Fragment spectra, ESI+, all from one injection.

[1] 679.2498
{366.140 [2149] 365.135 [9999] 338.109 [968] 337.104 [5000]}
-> Candidate ion formulas, none certain: C29H43O18+, score 0.10. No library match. It comes off at 608 s.

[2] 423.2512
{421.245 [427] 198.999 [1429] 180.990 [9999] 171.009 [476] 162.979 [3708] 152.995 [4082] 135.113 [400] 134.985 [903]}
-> C20H40O7P+; most likely C20H39O7P as [M+H]+. No structure assigned. This scan alone may not settle the call. Estimated probability 0.86. It comes off at 609 s.
Peak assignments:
  198.999 C4H8O7P+
  180.990 C4H6O6P+
  162.979 C4H4O5P+
  152.995 C3H6O5P+
  134.985 C3H4O4P+
Chance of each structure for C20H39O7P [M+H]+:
  dibutyl 2-dibutoxyphosphorylbutanedioate, CCCCOC(=O)CC(C(=O)OCCCC)P(=O)(OCCCC)OCCCC, p=0.30
  (1,4-dioctoxy-1,4-dioxobutan-2-yl)phosphonic acid, CCCCCCCCOC(=O)CC(C(=O)OCCCCCCCC)P(=O)(O)O, p=0.11
  something else, p=0.59

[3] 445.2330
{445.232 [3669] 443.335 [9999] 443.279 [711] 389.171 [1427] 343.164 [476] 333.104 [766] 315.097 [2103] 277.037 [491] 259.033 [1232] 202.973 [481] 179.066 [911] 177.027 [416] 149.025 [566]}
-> Ion formula probably C20H39NaO7P+. It comes off at 611 s.

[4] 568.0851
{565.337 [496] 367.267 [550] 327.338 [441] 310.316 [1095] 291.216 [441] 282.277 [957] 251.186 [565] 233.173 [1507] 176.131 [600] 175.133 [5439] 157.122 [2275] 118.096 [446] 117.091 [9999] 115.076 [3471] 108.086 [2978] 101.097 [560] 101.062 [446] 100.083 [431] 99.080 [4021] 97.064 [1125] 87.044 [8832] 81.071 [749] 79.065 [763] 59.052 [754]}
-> By mass alone: 87.044 C4H7O2+, 81.071 C6H9+. No formula scored well. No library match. It comes off at 616 s.

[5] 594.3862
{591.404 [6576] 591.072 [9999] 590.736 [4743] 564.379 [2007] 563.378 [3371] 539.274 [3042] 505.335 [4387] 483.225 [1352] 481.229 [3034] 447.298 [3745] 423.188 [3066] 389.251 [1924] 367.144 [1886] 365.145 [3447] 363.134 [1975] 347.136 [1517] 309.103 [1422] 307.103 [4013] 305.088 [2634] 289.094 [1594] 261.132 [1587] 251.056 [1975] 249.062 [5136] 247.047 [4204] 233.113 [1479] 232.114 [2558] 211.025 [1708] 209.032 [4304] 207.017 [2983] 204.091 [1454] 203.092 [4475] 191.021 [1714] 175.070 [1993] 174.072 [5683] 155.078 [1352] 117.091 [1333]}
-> Mass differences fit CH2O to 564.379. No formula scored well. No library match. It comes off at 616 s.

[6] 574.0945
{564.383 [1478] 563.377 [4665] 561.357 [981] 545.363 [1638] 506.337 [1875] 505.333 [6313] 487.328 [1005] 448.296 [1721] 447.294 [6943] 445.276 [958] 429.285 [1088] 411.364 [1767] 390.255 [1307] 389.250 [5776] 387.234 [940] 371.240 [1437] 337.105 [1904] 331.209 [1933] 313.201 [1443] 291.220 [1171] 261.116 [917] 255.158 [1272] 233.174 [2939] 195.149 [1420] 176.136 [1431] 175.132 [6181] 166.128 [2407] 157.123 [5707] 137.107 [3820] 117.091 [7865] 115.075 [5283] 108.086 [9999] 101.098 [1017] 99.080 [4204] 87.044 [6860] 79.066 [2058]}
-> By mass alone: 101.098 C6H13O+, 87.044 C4H7O2+. No formula scored well. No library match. It comes off at 616 s.

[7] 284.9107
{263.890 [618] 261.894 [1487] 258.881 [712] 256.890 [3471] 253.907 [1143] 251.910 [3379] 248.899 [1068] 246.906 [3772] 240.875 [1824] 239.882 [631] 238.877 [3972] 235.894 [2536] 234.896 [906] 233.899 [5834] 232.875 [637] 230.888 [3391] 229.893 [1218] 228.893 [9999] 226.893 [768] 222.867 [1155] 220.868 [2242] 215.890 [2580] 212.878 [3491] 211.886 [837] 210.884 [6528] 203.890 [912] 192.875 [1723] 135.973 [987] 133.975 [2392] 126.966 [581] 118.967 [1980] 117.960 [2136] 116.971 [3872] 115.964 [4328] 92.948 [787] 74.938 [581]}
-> Reads as inorganic or metal-containing ion. Estimated probability 0.80. It comes off at 619 s.

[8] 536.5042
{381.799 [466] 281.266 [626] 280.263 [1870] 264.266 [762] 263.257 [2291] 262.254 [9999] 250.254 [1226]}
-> Tentatively the lipid Cer 34:2;O2 (C34H65NO3, [M+H]+). Estimated probability 0.54. It comes off at 621 s.
Peak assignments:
  280.263 C18H34NO+
  264.266 C18H34N+
  262.254 C18H32N+
  250.254 C17H32N+

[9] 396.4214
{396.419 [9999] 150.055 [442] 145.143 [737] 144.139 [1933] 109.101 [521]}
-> Likely N-octadecyloctanamide, CCCCCCCCCCCCCCCCCCNC(=O)CCCCCCC or a close isomer (C26H53NO, [M+H]+). Likely class: Fatty Acyls. This scan alone may not settle the call. Estimated probability 0.72. It comes off at 623 s.
Peak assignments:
  396.419 precursor
  144.139 C8H18NO+
  109.101 C8H13+
Chance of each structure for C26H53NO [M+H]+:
  N-octadecyloctanamide, CCCCCCCCCCCCCCCCCCNC(=O)CCCCCCC, p=0.72
  something else, p=0.28

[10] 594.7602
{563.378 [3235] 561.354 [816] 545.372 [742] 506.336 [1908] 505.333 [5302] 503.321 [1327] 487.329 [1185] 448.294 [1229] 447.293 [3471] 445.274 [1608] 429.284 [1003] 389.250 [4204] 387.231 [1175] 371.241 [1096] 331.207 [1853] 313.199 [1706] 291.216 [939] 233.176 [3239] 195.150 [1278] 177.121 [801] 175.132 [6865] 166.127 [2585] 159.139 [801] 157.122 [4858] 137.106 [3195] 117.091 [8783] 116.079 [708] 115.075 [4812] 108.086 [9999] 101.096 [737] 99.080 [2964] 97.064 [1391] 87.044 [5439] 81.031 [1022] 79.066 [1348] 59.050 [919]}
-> By mass alone: 87.044 C4H7O2+, 59.050 C3H7O+. No formula scored well. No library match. It comes off at 625 s.

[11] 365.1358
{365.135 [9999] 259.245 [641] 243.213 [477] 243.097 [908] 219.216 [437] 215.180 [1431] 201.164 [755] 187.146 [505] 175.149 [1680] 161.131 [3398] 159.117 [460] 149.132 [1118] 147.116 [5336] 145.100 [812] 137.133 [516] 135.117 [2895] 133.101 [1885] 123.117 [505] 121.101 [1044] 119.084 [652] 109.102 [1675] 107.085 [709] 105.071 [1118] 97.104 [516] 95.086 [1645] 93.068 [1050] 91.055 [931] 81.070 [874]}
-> C20H22NaO5+; most likely C20H22O5 as [M+Na]+. No structure assigned. Estimated probability 0.70. It comes off at 627 s.
Peak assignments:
  365.135 precursor
  243.097 C13H16NaO3+
  175.149 C13H19+
  159.117 C12H15+
  149.132 C11H17+
  147.116 C11H15+
  137.133 C10H17+
  135.117 C10H15+
  123.117 C9H15+
  109.102 C8H13+
  107.085 C8H11+
  105.071 C8H9+
  95.086 C7H11+
  91.055 C7H7+
  81.070 C6H9+
Chance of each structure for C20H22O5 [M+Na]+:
  Di(propylene glycol) dibenzoate, CC(COCC(C)OC(=O)c1ccccc1)OC(=O)c1ccccc1, p=0.14
  (5-benzoyloxy-3-hydroxy-3-methylpentyl) benzoate, CC(O)(CCOC(=O)c1ccccc1)CCOC(=O)c1ccccc1, p=0.04
  something else, p=0.82

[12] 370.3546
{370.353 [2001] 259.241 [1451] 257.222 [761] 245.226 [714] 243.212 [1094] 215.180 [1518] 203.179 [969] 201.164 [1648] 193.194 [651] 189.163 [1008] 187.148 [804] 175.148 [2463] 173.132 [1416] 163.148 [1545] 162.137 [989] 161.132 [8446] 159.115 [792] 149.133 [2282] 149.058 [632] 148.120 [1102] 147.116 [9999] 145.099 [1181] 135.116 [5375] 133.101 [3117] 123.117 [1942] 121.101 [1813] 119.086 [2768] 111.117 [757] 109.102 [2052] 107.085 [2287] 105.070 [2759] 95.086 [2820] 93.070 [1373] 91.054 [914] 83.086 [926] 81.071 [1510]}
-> Ion formula probably C27H45+. The selected precursor is its M+1 isotope peak. Estimated probability 0.83. It comes off at 632 s.

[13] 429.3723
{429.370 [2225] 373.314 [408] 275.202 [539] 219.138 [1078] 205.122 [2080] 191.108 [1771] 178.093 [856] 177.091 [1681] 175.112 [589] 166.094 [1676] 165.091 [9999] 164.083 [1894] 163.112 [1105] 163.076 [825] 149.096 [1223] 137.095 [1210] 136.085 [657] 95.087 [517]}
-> C29H49O2+; most likely C29H48O2 as [M+H]+. No structure assigned. Likely class: Prenol lipids. Estimated probability 0.73. It comes off at 638 s.
Peak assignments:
  429.370 precursor
  373.314 C25H41O2+ (loss of C4H8)
  275.202 C18H27O2+
  219.138 C14H19O2+
  205.122 C13H17O2+
  191.108 C12H15O2+
  177.091 C11H13O2+
  175.112 C12H15O+
  165.091 C10H13O2+
  163.112 C11H15O+
  163.076 C10H11O2+
  149.096 C10H13O+
  137.095 C9H13O+
  95.087 C7H11+
Chance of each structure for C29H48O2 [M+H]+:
  C=C(C)CCCC(C)CCCC(C)CCCC1(C)CCc2c(C)c(O)c(C)c(C)c2O1, p=0.30
  C=C(C)C(CCC(C)CCCC(C)C)CCC1(C)CCc2c(C)c(O)c(C)c(C)c2O1, p=0.03
  something else, p=0.67

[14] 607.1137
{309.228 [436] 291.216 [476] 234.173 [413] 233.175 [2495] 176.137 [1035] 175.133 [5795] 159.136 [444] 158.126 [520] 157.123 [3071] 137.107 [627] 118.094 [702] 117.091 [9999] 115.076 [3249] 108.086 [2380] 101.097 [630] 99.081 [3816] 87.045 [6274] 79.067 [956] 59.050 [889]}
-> By mass alone: 87.045 C4H7O2+, 59.050 C3H7O+. No formula scored well. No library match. It comes off at 643 s.

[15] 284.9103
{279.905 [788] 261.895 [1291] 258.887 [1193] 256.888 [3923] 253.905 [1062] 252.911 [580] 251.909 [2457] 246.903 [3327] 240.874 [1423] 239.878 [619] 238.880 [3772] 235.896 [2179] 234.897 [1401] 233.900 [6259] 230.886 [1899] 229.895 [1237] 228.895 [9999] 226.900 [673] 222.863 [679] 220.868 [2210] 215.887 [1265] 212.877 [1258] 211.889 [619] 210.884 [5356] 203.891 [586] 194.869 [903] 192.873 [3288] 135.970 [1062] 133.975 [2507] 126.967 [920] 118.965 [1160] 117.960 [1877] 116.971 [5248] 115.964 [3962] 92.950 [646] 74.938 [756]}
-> Reads as inorganic or metal-containing ion. Estimated probability 0.80. It comes off at 647 s.

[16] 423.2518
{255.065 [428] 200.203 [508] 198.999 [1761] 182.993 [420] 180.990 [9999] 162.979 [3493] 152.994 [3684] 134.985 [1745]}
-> Tentatively dibutyl 2-dibutoxyphosphorylbutanedioate, CCCCOC(=O)CC(C(=O)OCCCC)P(=O)(OCCCC)OCCCC (C20H39O7P, [M+H]+). This scan alone may not settle the call. Estimated probability 0.55. It comes off at 655 s.
Peak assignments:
  255.065 C8H16O7P+
  198.999 C4H8O7P+
  180.990 C4H6O6P+
  162.979 C4H4O5P+
  152.994 C3H6O5P+
  134.985 C3H4O4P+
Chance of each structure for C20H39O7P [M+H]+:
  dibutyl 2-dibutoxyphosphorylbutanedioate, CCCCOC(=O)CC(C(=O)OCCCC)P(=O)(OCCCC)OCCCC, p=0.55
  something else, p=0.45

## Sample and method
Source: Homo sapiens
MS platform: maXis
Preparation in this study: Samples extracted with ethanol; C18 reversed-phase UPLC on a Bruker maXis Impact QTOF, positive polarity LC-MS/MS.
Study design: Untargeted metabolomics of late preterm infants sampled at three body sites: skin, oral cavity and stool. The design compares the metabolite profiles of the body sites, with solvent and swab blanks and standard mixes as controls.
This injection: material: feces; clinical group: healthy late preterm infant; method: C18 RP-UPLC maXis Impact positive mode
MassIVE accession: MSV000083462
